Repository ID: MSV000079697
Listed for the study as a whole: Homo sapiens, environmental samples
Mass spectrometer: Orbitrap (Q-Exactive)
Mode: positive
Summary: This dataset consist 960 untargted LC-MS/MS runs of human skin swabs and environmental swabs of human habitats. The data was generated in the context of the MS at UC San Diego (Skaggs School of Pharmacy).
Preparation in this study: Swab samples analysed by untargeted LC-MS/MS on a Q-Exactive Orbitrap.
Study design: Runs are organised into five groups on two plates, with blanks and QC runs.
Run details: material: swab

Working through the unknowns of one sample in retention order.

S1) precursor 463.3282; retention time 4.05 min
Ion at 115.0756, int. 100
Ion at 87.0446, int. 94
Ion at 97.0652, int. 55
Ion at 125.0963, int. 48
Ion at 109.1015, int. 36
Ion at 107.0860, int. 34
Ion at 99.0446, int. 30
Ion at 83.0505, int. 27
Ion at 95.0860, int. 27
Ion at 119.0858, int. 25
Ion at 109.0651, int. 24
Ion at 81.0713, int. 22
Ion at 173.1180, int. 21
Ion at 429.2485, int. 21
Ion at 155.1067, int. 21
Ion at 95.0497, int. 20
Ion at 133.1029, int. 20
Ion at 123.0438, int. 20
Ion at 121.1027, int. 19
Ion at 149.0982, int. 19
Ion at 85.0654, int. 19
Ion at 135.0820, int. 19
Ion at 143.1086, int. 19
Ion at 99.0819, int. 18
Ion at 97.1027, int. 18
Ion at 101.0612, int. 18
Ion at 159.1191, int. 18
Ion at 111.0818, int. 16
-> Formula candidates: C24H47O8+ 0.10. By mass alone: 173.1180 C9H17O3+, 155.1067 C9H15O2+, 119.0858 C9H11+, 115.0756 C6H11O2+, 109.1015 C8H13+, 109.0651 C7H9O+, 107.0860 C8H11+, 99.0446 C5H7O2+, 97.0652 C6H9O+, 95.0860 C7H11+, 95.0497 C6H7O+, 87.0446 C4H7O2+, 85.0654 C5H9O+.

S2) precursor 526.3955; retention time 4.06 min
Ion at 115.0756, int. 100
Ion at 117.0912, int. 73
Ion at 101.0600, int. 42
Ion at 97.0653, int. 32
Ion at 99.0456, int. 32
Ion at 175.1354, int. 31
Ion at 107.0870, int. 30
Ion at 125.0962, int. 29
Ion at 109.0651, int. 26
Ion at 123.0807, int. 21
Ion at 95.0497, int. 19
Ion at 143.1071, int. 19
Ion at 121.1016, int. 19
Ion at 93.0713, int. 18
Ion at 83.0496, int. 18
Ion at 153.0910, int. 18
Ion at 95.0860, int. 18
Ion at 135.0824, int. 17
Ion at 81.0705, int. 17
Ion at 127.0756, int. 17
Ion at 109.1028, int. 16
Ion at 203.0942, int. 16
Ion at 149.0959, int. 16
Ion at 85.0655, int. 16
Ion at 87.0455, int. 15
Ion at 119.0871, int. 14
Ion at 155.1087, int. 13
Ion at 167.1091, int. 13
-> Ion formula probably C26H56NO9+. This ion alone may not settle the call.
Peak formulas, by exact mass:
  203.0942 C12H13NO2+•
  175.1354 C12H17N+•
  153.0910 C9H13O2+
  149.0959 C10H13O+
  143.1071 C8H15O2+
  127.0756 C7H11O2+
  121.1016 C9H13+
  117.0912 C6H13O2+
  115.0756 C6H11O2+
  109.0651 C7H9O+
  101.0600 C5H9O2+
  97.0653 C6H9O+
  95.0860 C7H11+
  95.0497 C6H7O+
  85.0655 C5H9O+
  83.0496 C5H7O+
  81.0705 C6H9+

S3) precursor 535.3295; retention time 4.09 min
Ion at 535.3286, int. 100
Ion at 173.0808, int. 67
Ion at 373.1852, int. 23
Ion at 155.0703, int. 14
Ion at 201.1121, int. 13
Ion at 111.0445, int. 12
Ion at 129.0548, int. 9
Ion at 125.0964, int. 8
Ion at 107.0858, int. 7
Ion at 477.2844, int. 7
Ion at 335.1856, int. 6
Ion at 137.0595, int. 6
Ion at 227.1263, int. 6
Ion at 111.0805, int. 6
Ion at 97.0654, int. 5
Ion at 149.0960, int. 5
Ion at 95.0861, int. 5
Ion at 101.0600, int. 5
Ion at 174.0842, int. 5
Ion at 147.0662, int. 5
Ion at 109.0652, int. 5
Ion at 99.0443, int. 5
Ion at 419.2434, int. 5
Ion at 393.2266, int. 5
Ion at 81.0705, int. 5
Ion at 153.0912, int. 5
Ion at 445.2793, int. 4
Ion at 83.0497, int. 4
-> By mass alone: 155.0703 C8H11O3+, 149.0960 C10H13O+, 129.0548 C6H9O3+, 111.0805 C7H11O+, 111.0445 C6H7O2+, 109.0652 C7H9O+, 107.0858 C8H11+, 101.0600 C5H9O2+, 99.0443 C5H7O2+, 97.0654 C6H9O+, 95.0861 C7H11+, 83.0497 C5H7O+, 81.0705 C6H9+.

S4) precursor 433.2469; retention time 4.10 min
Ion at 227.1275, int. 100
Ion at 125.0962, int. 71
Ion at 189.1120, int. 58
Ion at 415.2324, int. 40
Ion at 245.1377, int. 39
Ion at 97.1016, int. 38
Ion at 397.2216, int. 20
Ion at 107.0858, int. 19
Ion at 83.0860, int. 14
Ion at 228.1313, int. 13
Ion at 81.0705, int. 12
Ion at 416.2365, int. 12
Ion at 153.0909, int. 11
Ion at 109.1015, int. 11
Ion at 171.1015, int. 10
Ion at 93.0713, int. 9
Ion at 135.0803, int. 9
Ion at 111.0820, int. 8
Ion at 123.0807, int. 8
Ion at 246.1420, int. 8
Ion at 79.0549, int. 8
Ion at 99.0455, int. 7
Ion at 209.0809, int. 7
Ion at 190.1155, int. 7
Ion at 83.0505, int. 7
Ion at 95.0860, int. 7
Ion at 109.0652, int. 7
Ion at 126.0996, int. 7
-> Probably not a sample metabolite as such: magnesium adduct ion, MgC18H39N3O5S+.

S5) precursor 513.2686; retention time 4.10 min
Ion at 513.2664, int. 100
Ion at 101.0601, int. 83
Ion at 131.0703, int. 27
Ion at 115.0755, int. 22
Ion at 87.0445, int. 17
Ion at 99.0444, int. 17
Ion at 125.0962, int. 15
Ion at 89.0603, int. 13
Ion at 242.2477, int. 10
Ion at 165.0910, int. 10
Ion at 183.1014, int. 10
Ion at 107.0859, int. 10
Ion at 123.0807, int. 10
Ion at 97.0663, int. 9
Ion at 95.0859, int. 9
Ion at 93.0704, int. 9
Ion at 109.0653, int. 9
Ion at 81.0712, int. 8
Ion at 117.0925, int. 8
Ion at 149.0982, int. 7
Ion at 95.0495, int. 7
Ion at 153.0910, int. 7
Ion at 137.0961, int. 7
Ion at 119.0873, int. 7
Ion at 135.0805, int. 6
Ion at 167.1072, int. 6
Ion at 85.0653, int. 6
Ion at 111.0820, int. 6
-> Formula candidates: C26H41O10+ 0.68. If C26H41O10+: fragments: 183.1014 C10H15O3+, 167.1072 C10H15O2+, 165.0910 C10H13O2+, 153.0910 C9H13O2+, 137.0961 C9H13O+, 131.0703 C6H11O3+, 115.0755 C6H11O2+, 109.0653 C7H9O+, 107.0859 C8H11+, 101.0601 C5H9O2+, 99.0444 C5H7O2+, 95.0859 C7H11+, 95.0495 C6H7O+, 93.0704 C7H9+, 89.0603 C4H9O2+, 87.0445 C4H7O2+, 85.0653 C5H9O+.

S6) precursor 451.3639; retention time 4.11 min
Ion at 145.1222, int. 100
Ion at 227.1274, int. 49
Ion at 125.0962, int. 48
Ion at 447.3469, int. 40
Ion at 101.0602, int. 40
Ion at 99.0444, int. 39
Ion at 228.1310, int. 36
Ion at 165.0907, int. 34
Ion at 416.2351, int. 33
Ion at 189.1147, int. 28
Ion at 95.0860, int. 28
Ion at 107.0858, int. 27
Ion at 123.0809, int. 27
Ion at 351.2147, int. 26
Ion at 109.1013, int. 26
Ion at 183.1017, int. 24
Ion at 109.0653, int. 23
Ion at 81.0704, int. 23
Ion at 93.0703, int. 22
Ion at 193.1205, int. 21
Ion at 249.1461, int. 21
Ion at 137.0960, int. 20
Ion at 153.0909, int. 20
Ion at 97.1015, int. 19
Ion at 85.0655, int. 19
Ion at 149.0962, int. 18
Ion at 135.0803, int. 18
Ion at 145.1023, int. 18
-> Formula candidates: C25H47N4O3+ 0.22; C24H51O7+ 0.18. By mass alone: 149.0962 C10H13O+, 145.1222 C8H17O2+, 137.0960 C9H13O+, 109.1013 C8H13+, 109.0653 C7H9O+, 107.0858 C8H11+, 101.0602 C5H9O2+, 99.0444 C5H7O2+, 97.1015 C7H13+, 95.0860 C7H11+, 93.0703 C7H9+, 85.0655 C5H9O+, 81.0704 C6H9+.

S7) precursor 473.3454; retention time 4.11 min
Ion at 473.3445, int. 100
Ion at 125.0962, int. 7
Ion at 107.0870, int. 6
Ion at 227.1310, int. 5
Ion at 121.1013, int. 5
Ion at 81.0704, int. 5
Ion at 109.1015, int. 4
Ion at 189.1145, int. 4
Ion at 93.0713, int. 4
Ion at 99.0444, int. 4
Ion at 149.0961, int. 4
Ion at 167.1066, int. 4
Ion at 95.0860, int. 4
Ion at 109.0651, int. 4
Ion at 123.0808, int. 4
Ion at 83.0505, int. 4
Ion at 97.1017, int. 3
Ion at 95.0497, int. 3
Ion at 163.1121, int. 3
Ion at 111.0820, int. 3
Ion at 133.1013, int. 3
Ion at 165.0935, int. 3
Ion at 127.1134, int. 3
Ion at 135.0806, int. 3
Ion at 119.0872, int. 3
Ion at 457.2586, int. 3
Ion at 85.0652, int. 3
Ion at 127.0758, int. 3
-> By mass alone: 163.1121 C11H15O+, 149.0961 C10H13O+, 133.1013 C10H13+, 127.0758 C7H11O2+, 121.1013 C9H13+, 109.1015 C8H13+, 109.0651 C7H9O+, 99.0444 C5H7O2+, 97.1017 C7H13+, 95.0860 C7H11+, 95.0497 C6H7O+, 85.0652 C5H9O+, 81.0704 C6H9+.

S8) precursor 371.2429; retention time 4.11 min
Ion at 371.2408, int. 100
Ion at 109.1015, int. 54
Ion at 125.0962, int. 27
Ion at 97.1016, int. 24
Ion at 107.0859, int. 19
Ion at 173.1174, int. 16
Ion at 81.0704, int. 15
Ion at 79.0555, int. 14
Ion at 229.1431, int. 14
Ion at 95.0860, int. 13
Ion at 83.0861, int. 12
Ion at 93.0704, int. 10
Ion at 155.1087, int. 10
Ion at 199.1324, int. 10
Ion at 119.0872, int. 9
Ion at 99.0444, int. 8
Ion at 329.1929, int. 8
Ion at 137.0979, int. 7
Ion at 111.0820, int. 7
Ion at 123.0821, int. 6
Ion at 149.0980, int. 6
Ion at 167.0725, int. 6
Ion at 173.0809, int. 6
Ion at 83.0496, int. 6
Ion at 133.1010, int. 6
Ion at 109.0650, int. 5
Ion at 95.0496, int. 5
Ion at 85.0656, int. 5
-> Ion formula probably C20H35O6+. This scan alone may not settle the call.
Peak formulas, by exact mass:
  371.2408 C20H35O6+ precursor
  229.1431 C12H21O4+
  199.1324 C11H19O3+
  173.1174 C9H17O3+
  173.0809 C8H13O4+
  133.1010 C10H13+
  109.1015 C8H13+
  109.0650 C7H9O+
  107.0859 C8H11+
  99.0444 C5H7O2+
  97.1016 C7H13+
  95.0860 C7H11+
  95.0496 C6H7O+
  93.0704 C7H9+
  85.0656 C5H9O+
  83.0861 C6H11+
  83.0496 C5H7O+
  81.0704 C6H9+

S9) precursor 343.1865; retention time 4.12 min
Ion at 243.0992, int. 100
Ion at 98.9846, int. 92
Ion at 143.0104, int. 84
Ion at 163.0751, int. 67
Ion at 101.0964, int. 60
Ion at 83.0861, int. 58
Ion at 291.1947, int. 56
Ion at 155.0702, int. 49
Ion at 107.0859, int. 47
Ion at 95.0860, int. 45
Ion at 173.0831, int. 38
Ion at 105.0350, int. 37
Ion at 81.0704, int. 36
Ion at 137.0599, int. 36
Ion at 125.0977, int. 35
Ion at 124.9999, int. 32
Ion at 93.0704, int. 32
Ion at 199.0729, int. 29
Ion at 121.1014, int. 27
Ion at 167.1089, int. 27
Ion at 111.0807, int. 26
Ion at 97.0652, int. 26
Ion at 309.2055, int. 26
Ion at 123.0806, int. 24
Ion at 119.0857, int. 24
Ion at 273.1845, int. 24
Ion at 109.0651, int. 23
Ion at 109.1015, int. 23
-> Likely formula C14H31O7P ([M+H]+, ion C14H32O7P+). This ion alone may not settle the call.
Peak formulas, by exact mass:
  243.0992 C8H20O6P+
  199.0729 C6H16O5P+
  163.0751 C10H11O2+
  155.0702 C8H11O3+
  143.0104 C2H8O5P+
  137.0599 C8H9O2+
  124.9999 C2H6O4P+
  121.1014 C9H13+
  119.0857 C9H11+
  111.0807 C7H11O+
  109.1015 C8H13+
  109.0651 C7H9O+
  107.0859 C8H11+
  101.0964 C6H13O+
  98.9846 H4O4P+
  97.0652 C6H9O+
  95.0860 C7H11+
  93.0704 C7H9+
  83.0861 C6H11+
  81.0704 C6H9+

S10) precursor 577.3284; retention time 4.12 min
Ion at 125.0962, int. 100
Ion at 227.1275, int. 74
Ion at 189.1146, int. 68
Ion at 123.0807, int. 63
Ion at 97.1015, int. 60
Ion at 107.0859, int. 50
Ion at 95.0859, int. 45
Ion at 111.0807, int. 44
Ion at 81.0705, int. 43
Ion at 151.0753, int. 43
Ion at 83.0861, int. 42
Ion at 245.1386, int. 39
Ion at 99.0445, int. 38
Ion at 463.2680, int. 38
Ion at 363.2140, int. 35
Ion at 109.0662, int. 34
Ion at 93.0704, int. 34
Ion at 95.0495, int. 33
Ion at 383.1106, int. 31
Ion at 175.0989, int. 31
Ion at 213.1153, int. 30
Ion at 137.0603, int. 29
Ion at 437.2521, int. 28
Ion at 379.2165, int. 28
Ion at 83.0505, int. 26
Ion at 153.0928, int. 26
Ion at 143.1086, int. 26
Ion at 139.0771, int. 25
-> By mass alone: 137.0603 C8H9O2+, 111.0807 C7H11O+, 107.0859 C8H11+, 99.0445 C5H7O2+, 97.1015 C7H13+, 95.0859 C7H11+, 95.0495 C6H7O+, 93.0704 C7H9+, 83.0861 C6H11+, 81.0705 C6H9+.

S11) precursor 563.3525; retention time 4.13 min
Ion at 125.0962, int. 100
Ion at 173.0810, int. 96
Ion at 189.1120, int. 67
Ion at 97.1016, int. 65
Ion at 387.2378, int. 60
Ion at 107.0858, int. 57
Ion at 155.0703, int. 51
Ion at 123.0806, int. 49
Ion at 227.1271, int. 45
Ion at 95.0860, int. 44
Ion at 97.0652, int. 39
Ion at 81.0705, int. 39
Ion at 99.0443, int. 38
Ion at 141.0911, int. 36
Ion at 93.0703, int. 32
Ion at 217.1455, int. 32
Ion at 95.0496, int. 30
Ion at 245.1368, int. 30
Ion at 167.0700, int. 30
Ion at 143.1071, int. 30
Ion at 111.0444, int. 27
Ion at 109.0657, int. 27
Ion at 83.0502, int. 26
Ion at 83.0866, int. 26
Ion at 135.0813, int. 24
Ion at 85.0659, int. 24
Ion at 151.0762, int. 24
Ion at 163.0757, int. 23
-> Ion formula probably C30H52NaO8+. This ion alone may not settle the call.
Peak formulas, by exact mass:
  387.2378 C20H35O7+
  245.1368 C10H22NaO5+
  227.1271 C12H19O4+
  189.1120 C9H17O4+
  173.0810 C8H13O4+
  167.0700 C9H11O3+
  163.0757 C10H11O2+
  155.0703 C8H11O3+
  151.0762 C9H11O2+
  143.1071 C8H15O2+
  141.0911 C8H13O2+
  111.0444 C6H7O2+
  109.0657 C7H9O+
  107.0858 C8H11+
  99.0443 C5H7O2+
  97.1016 C7H13+
  97.0652 C6H9O+
  95.0860 C7H11+
  95.0496 C6H7O+
  93.0703 C7H9+
  81.0705 C6H9+

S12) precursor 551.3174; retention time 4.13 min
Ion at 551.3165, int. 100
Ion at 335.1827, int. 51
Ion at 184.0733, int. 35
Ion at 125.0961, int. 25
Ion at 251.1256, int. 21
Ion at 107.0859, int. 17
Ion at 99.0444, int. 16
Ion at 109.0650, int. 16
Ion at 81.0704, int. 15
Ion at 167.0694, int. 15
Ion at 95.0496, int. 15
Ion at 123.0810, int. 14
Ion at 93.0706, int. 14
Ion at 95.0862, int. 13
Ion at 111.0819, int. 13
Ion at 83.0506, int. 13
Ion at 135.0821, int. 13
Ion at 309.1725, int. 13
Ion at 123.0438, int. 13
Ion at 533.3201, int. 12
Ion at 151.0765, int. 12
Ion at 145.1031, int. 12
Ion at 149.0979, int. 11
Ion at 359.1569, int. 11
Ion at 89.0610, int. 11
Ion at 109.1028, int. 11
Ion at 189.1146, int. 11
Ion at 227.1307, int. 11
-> By mass alone: 109.0650 C7H9O+, 107.0859 C8H11+, 99.0444 C5H7O2+, 95.0862 C7H11+, 95.0496 C6H7O+, 93.0706 C7H9+, 81.0704 C6H9+.

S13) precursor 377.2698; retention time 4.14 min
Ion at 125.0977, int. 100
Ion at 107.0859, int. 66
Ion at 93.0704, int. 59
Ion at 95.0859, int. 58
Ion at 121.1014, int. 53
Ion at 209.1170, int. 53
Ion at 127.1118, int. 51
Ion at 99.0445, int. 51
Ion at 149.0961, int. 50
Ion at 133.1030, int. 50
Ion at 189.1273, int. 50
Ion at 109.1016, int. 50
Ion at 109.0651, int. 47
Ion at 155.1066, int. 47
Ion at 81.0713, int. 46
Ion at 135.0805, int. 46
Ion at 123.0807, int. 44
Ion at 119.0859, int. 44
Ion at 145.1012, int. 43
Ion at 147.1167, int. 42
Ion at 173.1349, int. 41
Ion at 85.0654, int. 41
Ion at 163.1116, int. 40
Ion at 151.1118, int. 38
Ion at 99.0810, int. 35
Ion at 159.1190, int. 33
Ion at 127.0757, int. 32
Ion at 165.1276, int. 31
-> Ion formula probably C23H37O4+. This scan alone may not settle the call.
Peak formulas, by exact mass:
  209.1170 C12H17O3+
  189.1273 C13H17O+
  165.1276 C11H17O+
  163.1116 C11H15O+
  155.1066 C9H15O2+
  151.1118 C10H15O+
  149.0961 C10H13O+
  147.1167 C11H15+
  145.1012 C11H13+
  127.1118 C8H15O+
  127.0757 C7H11O2+
  121.1014 C9H13+
  119.0859 C9H11+
  109.1016 C8H13+
  109.0651 C7H9O+
  107.0859 C8H11+
  99.0810 C6H11O+
  99.0445 C5H7O2+
  95.0859 C7H11+
  93.0704 C7H9+
  85.0654 C5H9O+

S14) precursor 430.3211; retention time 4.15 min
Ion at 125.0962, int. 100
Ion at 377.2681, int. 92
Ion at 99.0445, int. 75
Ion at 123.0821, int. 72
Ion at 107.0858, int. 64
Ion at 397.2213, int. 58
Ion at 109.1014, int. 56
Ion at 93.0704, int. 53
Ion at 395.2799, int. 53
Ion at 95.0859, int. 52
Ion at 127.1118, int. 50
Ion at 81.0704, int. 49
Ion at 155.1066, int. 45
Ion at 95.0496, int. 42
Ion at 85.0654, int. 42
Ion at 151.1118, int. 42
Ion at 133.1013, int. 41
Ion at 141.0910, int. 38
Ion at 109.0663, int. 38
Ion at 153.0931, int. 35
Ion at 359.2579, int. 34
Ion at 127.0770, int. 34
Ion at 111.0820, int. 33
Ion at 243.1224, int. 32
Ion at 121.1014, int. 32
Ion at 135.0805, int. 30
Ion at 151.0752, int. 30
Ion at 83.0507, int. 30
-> By mass alone: 155.1066 C9H15O2+, 151.1118 C10H15O+, 141.0910 C8H13O2+, 133.1013 C10H13+, 127.1118 C8H15O+, 121.1014 C9H13+, 109.1014 C8H13+, 107.0858 C8H11+, 99.0445 C5H7O2+, 95.0859 C7H11+, 95.0496 C6H7O+, 93.0704 C7H9+, 85.0654 C5H9O+, 81.0704 C6H9+.

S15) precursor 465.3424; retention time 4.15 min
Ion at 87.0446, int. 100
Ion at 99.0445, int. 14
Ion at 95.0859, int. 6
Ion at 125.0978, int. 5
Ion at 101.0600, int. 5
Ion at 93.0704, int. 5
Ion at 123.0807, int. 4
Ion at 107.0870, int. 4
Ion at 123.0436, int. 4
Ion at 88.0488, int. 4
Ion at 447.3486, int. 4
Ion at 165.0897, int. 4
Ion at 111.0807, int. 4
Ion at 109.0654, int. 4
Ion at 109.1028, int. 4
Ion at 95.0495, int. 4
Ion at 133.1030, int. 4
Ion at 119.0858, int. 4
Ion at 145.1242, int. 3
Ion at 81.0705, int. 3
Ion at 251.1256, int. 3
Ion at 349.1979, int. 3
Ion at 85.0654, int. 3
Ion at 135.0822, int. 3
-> Ion formula probably C24H49O8+. This ion alone may not settle the call.
Peak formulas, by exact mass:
  123.0436 C7H7O2+
  111.0807 C7H11O+
  101.0600 C5H9O2+
  99.0445 C5H7O2+
  95.0859 C7H11+
  93.0704 C7H9+
  87.0446 C4H7O2+
